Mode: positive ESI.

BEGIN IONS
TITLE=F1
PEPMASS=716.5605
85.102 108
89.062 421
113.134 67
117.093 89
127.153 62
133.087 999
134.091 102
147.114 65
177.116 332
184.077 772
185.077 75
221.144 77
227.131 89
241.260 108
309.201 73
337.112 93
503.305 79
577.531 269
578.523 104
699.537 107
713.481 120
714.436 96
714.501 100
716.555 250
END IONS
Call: Neutral losses: NH3 to 699.537. By mass alone: 113.134 C8H17+, 85.102 C6H13+. Formula: undetermined. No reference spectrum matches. It comes off at 481 s.

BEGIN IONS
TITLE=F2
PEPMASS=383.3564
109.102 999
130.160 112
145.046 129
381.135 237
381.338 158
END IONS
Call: Ion C24H47O3+, likely [M+H]+ of C24H46O3; structure open. This scan alone may not settle the call. Confidence 0.90. It comes off at 521 s.
Annotated peaks: 109.102 C8H13+

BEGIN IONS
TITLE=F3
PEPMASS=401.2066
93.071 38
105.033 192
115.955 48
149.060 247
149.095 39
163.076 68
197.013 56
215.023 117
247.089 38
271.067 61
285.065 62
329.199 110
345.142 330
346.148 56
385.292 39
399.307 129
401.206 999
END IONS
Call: Neutral losses: C4H8 to 345.142. By mass alone: 93.071 C7H9+. Formula candidates: C22H29N2O5+ (75% of fragment height). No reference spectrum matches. It comes off at 382 s.

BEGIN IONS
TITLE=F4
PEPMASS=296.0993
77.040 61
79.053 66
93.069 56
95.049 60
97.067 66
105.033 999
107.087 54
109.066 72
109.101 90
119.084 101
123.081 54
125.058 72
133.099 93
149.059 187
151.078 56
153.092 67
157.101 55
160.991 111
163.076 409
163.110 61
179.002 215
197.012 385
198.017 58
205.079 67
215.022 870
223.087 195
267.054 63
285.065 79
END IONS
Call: By mass alone: 107.087 C8H11+, 97.067 C6H9O+. Formula: undetermined. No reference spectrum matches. It comes off at 273 s.

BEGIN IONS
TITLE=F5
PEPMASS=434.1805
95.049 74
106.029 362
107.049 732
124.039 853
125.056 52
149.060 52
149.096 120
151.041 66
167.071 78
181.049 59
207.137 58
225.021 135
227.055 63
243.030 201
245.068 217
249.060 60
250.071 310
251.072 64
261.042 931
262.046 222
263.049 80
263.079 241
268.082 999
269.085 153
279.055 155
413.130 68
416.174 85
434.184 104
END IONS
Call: Formula candidates: C22H28NO8+ (91% of fragment height). Under C22H28NO8+: assigned ions: 416.174 C22H26NO7+, 268.082 C12H14NO6+, 261.042 C13H9O6+, 250.071 C12H12NO5+, 249.060 C9H13O8+, 243.030 C13H7O5+, 227.055 C10H11O6+, 207.137 C13H19O2+, 181.049 C9H9O4+, 167.071 C9H11O3+, 151.041 C8H7O3+, 149.096 C10H13O+, 149.060 C9H9O2+, 124.039 C6H6NO2+, 107.049 C7H7O+, 106.029 C6H4NO+, 95.049 C6H7O+. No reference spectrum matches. It comes off at 210 s.

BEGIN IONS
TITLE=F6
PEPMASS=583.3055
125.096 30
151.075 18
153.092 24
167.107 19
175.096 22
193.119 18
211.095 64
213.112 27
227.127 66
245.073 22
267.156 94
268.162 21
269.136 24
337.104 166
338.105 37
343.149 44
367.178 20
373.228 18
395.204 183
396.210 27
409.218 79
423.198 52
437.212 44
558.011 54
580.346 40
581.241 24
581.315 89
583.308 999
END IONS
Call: Ion C28H48NaO11+, likely [M+Na]+ of C28H48O11; structure open. This scan alone may not settle the call. Confidence 0.71. It comes off at 333 s.
Annotated peaks: 125.096 C8H13O+ | 151.075 C9H11O2+ | 153.092 C9H13O2+ | 167.107 C10H15O2+ | 175.096 C8H15O4+ | 193.119 C10H18NaO2+ | 213.112 C11H17O4+ | 367.178 C19H27O7+ | 423.198 C20H32NaO8+ | 437.212 C21H34NaO8+ | 583.308 C28H48NaO11+ precursor

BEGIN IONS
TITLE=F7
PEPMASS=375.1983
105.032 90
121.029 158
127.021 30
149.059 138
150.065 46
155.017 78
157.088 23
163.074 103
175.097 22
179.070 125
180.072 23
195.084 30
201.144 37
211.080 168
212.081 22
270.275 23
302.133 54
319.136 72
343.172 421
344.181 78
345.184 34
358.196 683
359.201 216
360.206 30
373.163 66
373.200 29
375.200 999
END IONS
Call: Neutral losses: CH4O to 343.172, C4H8 to 319.136. Formula: undetermined. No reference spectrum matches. It comes off at 352 s.

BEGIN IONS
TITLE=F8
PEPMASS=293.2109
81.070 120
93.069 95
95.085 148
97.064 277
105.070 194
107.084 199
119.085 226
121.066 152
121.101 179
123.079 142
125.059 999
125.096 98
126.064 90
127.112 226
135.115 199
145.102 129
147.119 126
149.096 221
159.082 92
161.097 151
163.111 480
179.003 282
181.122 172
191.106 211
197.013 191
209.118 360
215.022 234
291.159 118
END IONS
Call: Best ion formula, uncertain: C18H29O3+. Confidence 0.74. It comes off at 260 s.
Annotated peaks: 81.070 C6H9+ | 93.069 C7H9+ | 95.085 C7H11+ | 97.064 C6H9O+ | 105.070 C8H9+ | 107.084 C8H11+ | 119.085 C9H11+ | 121.066 C8H9O+ | 121.101 C9H13+ | 123.079 C8H11O+ | 125.059 C7H9O2+ | 125.096 C8H13O+ | 127.112 C8H15O+ | 135.115 C10H15+ | 145.102 C11H13+ | 147.119 C11H15+ | 149.096 C10H13O+ | 159.082 C11H11O+ | 161.097 C11H13O+ | 163.111 C11H15O+ | 181.122 C11H17O2+ | 191.106 C12H15O2+ | 209.118 C12H17O3+

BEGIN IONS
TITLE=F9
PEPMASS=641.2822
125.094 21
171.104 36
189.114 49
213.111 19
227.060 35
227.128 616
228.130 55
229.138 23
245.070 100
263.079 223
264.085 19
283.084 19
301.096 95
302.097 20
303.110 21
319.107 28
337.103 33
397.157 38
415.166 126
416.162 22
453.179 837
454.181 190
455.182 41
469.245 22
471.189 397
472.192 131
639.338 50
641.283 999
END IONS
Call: Formula candidates: C32H41N4O10+ (91% of fragment height). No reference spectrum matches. It comes off at 349 s.

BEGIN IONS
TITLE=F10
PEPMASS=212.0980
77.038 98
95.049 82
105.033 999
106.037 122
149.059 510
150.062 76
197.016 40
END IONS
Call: [M+H]+ of C11H14O4; best candidate, uncertain: 2-(2-Hydroxyethoxy)ethyl benzoate, O=C(OCCOCCO)c1ccccc1. Likely class: Benzene and substituted derivatives. The selected precursor is its M+1 isotope peak. Confidence 0.67. It comes off at 130 s.

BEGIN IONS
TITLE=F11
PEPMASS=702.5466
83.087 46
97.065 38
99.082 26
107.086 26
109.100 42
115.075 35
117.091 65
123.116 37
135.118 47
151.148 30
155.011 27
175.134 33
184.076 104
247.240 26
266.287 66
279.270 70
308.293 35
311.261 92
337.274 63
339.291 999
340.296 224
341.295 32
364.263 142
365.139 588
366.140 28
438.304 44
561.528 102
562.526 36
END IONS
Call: Best ion formula, uncertain: C39H77NO7P+. Likely class: Glycerophospholipids. This scan alone may not settle the call. Confidence 0.88. It comes off at 594 s.
Annotated peaks: 83.087 C6H11+ | 109.100 C8H13+ | 117.091 C6H13O2+ | 135.118 C10H15+ | 184.076 C12H10NO+ | 266.287 C18H36N+ | 279.270 C19H35O+ | 337.274 C21H37O3+ | 339.291 C21H39O3+ | 561.528 C37H69O3+

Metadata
Organism or sample type: Homo sapiens
Instrument: maXis
Study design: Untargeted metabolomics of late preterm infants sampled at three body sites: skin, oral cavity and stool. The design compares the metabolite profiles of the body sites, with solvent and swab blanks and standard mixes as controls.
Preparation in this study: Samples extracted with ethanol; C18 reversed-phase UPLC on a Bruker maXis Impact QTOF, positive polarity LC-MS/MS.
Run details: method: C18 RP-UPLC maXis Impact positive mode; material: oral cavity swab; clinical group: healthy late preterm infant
